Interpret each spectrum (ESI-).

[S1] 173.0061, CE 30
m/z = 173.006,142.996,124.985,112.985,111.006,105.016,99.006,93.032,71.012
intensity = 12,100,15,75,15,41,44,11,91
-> Precursor loses CH2O to 142.996, C2H4O2 to 112.985, C2H2O3 to 99.006. No confident formula. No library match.

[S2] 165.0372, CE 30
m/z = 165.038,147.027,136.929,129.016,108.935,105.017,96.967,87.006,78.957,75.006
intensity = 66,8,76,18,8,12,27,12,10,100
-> Precursor loses 2 H2O to 129.016, C2H4O2 to 105.017. No confident formula. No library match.

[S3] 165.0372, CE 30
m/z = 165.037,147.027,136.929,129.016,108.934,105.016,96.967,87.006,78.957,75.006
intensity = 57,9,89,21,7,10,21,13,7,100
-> Precursor loses 2 H2O to 129.016, C2H4O2 to 105.016. No confident formula. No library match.

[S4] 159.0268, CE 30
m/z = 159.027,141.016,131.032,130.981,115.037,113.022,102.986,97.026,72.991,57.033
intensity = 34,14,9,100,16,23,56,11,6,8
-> Precursor loses H2O to 141.016, CO2 to 115.037, CH2O2 to 113.022. No confident formula. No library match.

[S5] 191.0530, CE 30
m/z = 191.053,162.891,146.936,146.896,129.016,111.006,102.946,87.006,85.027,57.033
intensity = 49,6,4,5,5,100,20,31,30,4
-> Tentative composition C11H11OS-. A better scan would help confirm this. Much of the strong signal is not assigned to this ion.

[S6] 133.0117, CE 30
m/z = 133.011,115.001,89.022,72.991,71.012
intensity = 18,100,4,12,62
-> Tentative composition C8H5S-. Possibly formed in the source.

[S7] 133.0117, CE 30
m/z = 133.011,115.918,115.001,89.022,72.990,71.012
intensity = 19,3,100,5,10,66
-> Tentative composition C8H5S-. Possibly formed in the source.

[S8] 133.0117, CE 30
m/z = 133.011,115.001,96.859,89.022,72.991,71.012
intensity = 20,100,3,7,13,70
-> Tentative composition C8H5S-. Possibly formed in the source.

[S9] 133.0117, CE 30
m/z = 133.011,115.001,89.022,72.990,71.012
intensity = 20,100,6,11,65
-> Tentative composition C8H5S-. Possibly formed in the source.

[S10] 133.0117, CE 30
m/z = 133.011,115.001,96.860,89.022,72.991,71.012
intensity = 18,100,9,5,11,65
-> Tentative composition C8H5S-. Possibly formed in the source.

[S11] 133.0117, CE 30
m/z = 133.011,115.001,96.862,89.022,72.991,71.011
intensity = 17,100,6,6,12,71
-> Tentative composition C8H5S-. Possibly formed in the source.

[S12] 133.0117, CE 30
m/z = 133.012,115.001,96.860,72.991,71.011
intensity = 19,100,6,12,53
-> Tentative composition C8H5S-. Possibly formed in the source.

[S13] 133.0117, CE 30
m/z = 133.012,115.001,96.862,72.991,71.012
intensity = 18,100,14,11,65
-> Tentative composition C8H5S-. Possibly formed in the source.

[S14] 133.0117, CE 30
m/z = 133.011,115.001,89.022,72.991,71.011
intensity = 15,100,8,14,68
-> Tentative composition C8H5S-. Possibly formed in the source.

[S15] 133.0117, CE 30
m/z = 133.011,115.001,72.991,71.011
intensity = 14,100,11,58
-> Tentative composition C8H5S-. Possibly formed in the source.

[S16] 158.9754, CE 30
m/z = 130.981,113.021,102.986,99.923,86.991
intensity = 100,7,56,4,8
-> Reads as inorganic or metal-containing ion. Confidence 0.80.

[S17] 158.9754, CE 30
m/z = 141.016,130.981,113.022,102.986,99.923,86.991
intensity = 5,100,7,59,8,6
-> Reads as inorganic or metal-containing ion. A better scan would help confirm this. Confidence 0.72.

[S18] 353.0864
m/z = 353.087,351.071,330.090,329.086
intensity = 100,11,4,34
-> Ion formula C16H17O9-; adduct and structure open. A better scan would help confirm this.

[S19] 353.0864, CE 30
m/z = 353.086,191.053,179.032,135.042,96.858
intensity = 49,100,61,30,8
ion = precursor,C7H11O6- quinate,C9H7O4- caffeate,-,-
-> [M-H]- of C16H18O9, probably Chlorogenic Acid, O=C(C=Cc1ccc(O)c(O)c1)OC1CC(O)(C(=O)O)CC(O)C1O. Confidence 0.85.
Chance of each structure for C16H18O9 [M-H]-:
- Chlorogenic Acid, O=C(C=Cc1ccc(O)c(O)c1)OC1CC(O)(C(=O)O)CC(O)C1O 85%
- Cryptochlorogenic acid, O=C(C=Cc1ccc(O)c(O)c1)OC1C(O)CC(O)(C(=O)O)CC1O 4%
- none of these 11%

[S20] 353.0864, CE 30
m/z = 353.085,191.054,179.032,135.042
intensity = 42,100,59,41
ion = precursor,C7H11O6- quinate,C9H7O4- caffeate,-
-> [M-H]- of C16H18O9, probably Chlorogenic Acid, O=C(C=Cc1ccc(O)c(O)c1)OC1CC(O)(C(=O)O)CC(O)C1O. Class: Cinnamic acids and derivatives. Confidence 0.86.
Chance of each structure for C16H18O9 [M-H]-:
- Chlorogenic Acid, O=C(C=Cc1ccc(O)c(O)c1)OC1CC(O)(C(=O)O)CC(O)C1O 86%
- Cryptochlorogenic acid, O=C(C=Cc1ccc(O)c(O)c1)OC1C(O)CC(O)(C(=O)O)CC1O 4%
- none of these 10%

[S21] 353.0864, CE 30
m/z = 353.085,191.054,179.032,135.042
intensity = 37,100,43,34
ion = precursor,C7H11O6- quinate,C9H7O4- caffeate,-
-> [M-H]- of C16H18O9, probably Chlorogenic Acid, O=C(C=Cc1ccc(O)c(O)c1)OC1CC(O)(C(=O)O)CC(O)C1O. Confidence 0.86.
Chance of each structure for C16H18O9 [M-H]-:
- Chlorogenic Acid, O=C(C=Cc1ccc(O)c(O)c1)OC1CC(O)(C(=O)O)CC(O)C1O 86%
- Cryptochlorogenic acid, O=C(C=Cc1ccc(O)c(O)c1)OC1C(O)CC(O)(C(=O)O)CC1O 4%
- none of these 10%

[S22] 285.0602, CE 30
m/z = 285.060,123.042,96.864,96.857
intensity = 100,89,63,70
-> Tentative composition C12H13O8-. Much of the strong signal is not assigned to this ion.

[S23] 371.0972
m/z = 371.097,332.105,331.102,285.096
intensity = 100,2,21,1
ion = precursor,-,-,C13H17O7-
-> Tentative composition C16H19O10-. Confidence 0.54.

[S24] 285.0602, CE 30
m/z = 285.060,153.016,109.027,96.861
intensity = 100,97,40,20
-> Tentative composition C12H13O8-. A better scan would help confirm this. Much of the strong signal is not assigned to this ion.

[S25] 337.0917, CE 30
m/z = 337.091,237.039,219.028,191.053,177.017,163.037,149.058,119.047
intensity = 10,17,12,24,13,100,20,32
ion = precursor,C11H9O6-,C11H7O5-,C7H11O6- quinate,C9H5O4-,C9H7O3- coumarate,-,-
-> [M-H]- of C16H18O8, probably O=C(C=Cc1ccc(O)cc1)OC1CC(O)(C(=O)O)CC(O)C1O. Class: Organooxygen compounds. Confidence 0.83.
Chance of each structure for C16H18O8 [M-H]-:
- O=C(C=Cc1ccc(O)cc1)OC1CC(O)(C(=O)O)CC(O)C1O 83%
- none of these 17%

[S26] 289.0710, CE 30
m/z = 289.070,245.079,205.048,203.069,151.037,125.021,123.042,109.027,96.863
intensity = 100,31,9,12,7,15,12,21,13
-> Tentatively epicatechin, Oc1cc(O)c2c(c1)OC(c1ccc(O)c(O)c1)C(O)C2 or a related isomer (C15H14O6, [M-H]-).

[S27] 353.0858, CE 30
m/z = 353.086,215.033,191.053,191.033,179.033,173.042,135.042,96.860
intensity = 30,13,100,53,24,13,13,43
ion = precursor,C12H7O4-,C7H11O6-,C10H7O4-,C9H7O4-,-,-,-
-> [M-H]- of C16H18O9; probably Chlorogenic Acid, O=C(C=Cc1ccc(O)c(O)c1)OC1CC(O)(C(=O)O)CC(O)C1O or a near isomer. Confidence 0.87.
Chance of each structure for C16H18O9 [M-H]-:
- Chlorogenic Acid, O=C(C=Cc1ccc(O)c(O)c1)OC1CC(O)(C(=O)O)CC(O)C1O 23%
- Cryptochlorogenic acid, O=C(C=Cc1ccc(O)c(O)c1)OC1C(O)CC(O)(C(=O)O)CC1O 17%
- 1-Caffeoylquinic acid, O=C(C=Cc1ccc(O)c(O)c1)OC1(C(=O)O)CC(O)C(O)C(O)C1 17%
- 3-O-caffeoyl-2-(2-propyl)-2-hydroxybutanedioic acid, CC(C)C(O)(C(=O)O)C(OC(=O)C=Cc1ccc(O)c(O)c1)C(=O)O 3%
- none of these 40%

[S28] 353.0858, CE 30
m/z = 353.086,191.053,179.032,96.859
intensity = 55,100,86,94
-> Tentative composition C16H17O9-. This ion alone may not settle the call. Much of the strong signal is not assigned to this ion.

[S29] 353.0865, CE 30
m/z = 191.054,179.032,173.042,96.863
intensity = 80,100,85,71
ion = C7H11O6-,C9H7O4-,-,-
-> [M-H]- of C16H18O9; probably Chlorogenic Acid, O=C(C=Cc1ccc(O)c(O)c1)OC1CC(O)(C(=O)O)CC(O)C1O or a near isomer. Confidence 0.89.
Chance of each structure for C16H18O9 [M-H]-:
- Chlorogenic Acid, O=C(C=Cc1ccc(O)c(O)c1)OC1CC(O)(C(=O)O)CC(O)C1O 24%
- Cryptochlorogenic acid, O=C(C=Cc1ccc(O)c(O)c1)OC1C(O)CC(O)(C(=O)O)CC1O 17%
- 1-Caffeoylquinic acid, O=C(C=Cc1ccc(O)c(O)c1)OC1(C(=O)O)CC(O)C(O)C(O)C1 17%
- 3-O-caffeoyl-2-(2-propyl)-2-hydroxybutanedioic acid, CC(C)C(O)(C(=O)O)C(OC(=O)C=Cc1ccc(O)c(O)c1)C(=O)O 3%
- none of these 39%

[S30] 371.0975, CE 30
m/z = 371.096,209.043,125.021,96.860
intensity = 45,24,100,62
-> Ion formula C16H19O10-; adduct and structure open. A better scan would help confirm this. Much of the strong signal is not assigned to this ion.
